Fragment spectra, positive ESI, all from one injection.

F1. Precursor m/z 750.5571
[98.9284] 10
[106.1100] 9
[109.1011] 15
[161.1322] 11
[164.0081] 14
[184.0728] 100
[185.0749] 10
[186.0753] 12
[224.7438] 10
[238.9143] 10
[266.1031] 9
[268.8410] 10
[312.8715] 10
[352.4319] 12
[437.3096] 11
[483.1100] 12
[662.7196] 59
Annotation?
Low-mass fragments fit 161.1322 C12H17+, 109.1011 C8H13+. RT 67.0 min.

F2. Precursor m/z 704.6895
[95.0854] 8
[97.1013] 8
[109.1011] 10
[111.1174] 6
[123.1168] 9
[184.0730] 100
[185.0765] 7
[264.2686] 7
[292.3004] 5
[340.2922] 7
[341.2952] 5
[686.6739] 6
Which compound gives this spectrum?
Low-mass fragments fit 123.1168 C9H15+, 111.1174 C8H15+, 109.1011 C8H13+, 97.1013 C7H13+, 95.0854 C7H11+. RT 67.3 min.

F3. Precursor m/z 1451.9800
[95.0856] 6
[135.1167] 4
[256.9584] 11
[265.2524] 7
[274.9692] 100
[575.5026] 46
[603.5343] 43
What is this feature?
Ion C79H146NaO17P2+, likely [M+Na]+ of C79H146O17P2; structure open. RT 66.7 min.
Peak assignments: m/z 274.9692 C3H10NaO9P2+; m/z 265.2524 C18H33O+; m/z 256.9584 C3H8NaO8P2+; m/z 135.1167 C10H15+; m/z 95.0856 C7H11+

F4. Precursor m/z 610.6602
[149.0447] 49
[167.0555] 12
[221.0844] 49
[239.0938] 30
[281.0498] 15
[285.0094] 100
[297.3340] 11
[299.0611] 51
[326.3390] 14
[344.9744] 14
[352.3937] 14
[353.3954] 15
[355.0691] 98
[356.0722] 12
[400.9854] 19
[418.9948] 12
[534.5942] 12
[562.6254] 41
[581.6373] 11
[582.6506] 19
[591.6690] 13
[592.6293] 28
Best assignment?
Not annotated. RT 67.6 min.

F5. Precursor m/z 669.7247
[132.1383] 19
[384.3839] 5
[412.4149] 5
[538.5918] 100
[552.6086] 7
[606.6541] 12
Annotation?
Likely inorganic or metal-containing ion. A better scan would help confirm this. RT 67.2 min.

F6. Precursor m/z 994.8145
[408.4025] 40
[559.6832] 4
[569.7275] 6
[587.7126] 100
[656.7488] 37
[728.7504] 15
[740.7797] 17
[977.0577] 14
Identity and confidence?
Tentative composition C59H113NO8P+. A better scan would help confirm this. RT 67.6 min.

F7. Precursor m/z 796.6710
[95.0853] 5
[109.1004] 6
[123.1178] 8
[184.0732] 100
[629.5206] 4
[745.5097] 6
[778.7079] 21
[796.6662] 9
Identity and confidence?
Low-mass fragments fit 123.1178 C9H15+, 109.1004 C8H13+. RT 66.8 min.

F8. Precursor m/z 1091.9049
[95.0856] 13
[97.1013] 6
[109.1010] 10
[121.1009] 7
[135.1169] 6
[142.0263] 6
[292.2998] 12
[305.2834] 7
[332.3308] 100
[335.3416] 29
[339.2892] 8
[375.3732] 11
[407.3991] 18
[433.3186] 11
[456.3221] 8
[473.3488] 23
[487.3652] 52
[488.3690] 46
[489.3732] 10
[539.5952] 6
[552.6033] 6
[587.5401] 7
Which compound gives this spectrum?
Low-mass fragments fit 135.1169 C10H15+, 121.1009 C9H13+, 109.1010 C8H13+, 97.1013 C7H13+, 95.0856 C7H11+. RT 66.9 min.

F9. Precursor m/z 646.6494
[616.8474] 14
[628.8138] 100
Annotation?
Likely inorganic or metal-containing ion. A better scan would help confirm this. RT 66.7 min.

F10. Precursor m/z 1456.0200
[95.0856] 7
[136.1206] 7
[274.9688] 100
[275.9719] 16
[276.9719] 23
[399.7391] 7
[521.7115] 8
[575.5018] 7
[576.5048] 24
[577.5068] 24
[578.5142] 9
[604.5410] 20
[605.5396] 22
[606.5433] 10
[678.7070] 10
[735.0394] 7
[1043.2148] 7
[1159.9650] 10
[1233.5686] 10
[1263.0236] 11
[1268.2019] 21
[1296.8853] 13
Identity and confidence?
Tentative composition C81H149O17P2+. Another ion of the same compound would help confirm this. RT 66.9 min.

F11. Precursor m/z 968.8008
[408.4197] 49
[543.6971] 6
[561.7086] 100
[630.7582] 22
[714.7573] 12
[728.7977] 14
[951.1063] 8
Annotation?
Tentative composition C57H111NO8P+. A better scan would help confirm this. RT 67.5 min.

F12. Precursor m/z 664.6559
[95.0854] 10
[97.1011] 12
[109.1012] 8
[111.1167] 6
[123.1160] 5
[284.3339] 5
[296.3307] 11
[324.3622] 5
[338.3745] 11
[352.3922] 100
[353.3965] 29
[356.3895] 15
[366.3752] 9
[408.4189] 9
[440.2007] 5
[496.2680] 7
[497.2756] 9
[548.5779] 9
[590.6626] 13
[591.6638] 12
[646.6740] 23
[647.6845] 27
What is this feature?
Low-mass fragments fit 111.1167 C8H15+, 109.1012 C8H13+, 97.1011 C7H13+, 95.0854 C7H11+. Formula candidates: C43H86NO3+ 0.34. RT 66.8 min.

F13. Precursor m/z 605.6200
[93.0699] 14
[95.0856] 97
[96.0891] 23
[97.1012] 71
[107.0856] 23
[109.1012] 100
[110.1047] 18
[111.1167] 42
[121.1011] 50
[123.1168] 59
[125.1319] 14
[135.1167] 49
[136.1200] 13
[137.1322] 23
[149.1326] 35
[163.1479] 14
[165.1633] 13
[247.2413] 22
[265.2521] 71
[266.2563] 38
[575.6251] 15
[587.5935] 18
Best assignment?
Low-mass fragments fit 165.1633 C12H21+, 163.1479 C12H19+, 149.1326 C11H17+, 137.1322 C10H17+, 135.1167 C10H15+, 125.1319 C9H17+, 123.1168 C9H15+, 121.1011 C9H13+, 111.1167 C8H15+, 109.1012 C8H13+, 107.0856 C8H11+, 97.1012 C7H13+, 95.0856 C7H11+, 93.0699 C7H9+. Formula candidates: C41H81O2+ 0.48. RT 66.9 min.

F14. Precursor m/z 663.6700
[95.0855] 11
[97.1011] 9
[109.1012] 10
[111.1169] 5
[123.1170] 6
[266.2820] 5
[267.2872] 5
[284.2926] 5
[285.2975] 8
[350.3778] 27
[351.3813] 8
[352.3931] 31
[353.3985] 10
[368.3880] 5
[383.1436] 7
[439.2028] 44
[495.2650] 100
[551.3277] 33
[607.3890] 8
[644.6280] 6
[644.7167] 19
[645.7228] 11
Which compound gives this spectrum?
Likely inorganic or metal-containing ion. A better scan would help confirm this. RT 66.6 min.

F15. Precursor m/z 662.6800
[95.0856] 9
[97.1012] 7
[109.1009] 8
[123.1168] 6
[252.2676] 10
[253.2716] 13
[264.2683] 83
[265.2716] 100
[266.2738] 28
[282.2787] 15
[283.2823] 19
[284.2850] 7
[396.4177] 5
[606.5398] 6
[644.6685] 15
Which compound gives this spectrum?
Tentative composition C44H88NO2+. RT 67.6 min.

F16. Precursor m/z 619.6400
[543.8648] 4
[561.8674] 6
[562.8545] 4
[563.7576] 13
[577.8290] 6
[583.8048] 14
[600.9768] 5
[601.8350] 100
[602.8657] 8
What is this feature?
Composition C42H83O2+; not identified further. A better scan would help confirm this. RT 66.9 min.

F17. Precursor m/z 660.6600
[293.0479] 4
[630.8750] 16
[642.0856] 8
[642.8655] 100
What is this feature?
Composition C44H86NO2+; not identified further. A better scan would help confirm this. Some main peaks are unassigned, so the spectrum may be mixed. RT 67.3 min.

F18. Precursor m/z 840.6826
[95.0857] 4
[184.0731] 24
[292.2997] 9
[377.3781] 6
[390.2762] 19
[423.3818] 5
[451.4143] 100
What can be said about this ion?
A weak lead: PE O-44:3, C49H94NO7P, [M+H]+. RT 67.2 min.
Peak assignments: m/z 451.4143 C29H55O3+; m/z 423.3818 C27H51O3+; m/z 390.2762 C20H41NO4P+; m/z 377.3781 C26H49O+; m/z 292.2997 C20H38N+; m/z 184.0731 C5H15NO4P+; m/z 95.0857 C7H11+

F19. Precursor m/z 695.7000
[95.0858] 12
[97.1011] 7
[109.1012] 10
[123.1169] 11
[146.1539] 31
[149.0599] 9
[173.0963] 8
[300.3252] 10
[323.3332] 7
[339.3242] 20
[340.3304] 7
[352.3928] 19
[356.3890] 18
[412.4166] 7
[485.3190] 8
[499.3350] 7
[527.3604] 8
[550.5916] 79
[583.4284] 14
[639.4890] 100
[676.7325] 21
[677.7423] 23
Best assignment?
Low-mass fragments fit 146.1539 C8H20NO+, 123.1169 C9H15+, 109.1012 C8H13+, 97.1011 C7H13+, 95.0858 C7H11+. RT 66.9 min.

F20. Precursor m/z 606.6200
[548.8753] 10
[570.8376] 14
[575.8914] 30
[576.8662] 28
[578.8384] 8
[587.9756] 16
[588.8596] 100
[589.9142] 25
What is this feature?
Tentative composition C40H80NO2+. A better scan would help confirm this. RT 66.6 min.

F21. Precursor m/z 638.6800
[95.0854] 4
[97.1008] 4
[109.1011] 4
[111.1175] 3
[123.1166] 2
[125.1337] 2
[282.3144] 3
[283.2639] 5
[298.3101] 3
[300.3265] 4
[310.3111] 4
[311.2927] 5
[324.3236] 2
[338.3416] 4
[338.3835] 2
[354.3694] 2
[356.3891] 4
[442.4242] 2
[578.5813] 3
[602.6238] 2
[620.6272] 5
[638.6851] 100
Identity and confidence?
Low-mass fragments fit 123.1166 C9H15+, 111.1175 C8H15+, 109.1011 C8H13+, 97.1008 C7H13+, 95.0854 C7H11+. RT 67.1 min.

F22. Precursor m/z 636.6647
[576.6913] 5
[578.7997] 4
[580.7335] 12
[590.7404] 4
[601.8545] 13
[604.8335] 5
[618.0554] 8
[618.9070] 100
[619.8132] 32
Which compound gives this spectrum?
Composition C42H86NO2+; not identified further. A better scan would help confirm this. RT 67.0 min.

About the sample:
Species: Homo sapiens
Mass spectrometer: LTQ Orbitrap Velos
Preparation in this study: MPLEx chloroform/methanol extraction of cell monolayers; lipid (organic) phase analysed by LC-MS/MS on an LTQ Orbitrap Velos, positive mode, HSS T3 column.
Sample: treatment: icMERS-CoV infection; method: lipidomics LC-MS/MS positive mode, HSS T3 column, LTQ Orbitrap Velos; material: primary human airway epithelial cells; time: 24 h
Study: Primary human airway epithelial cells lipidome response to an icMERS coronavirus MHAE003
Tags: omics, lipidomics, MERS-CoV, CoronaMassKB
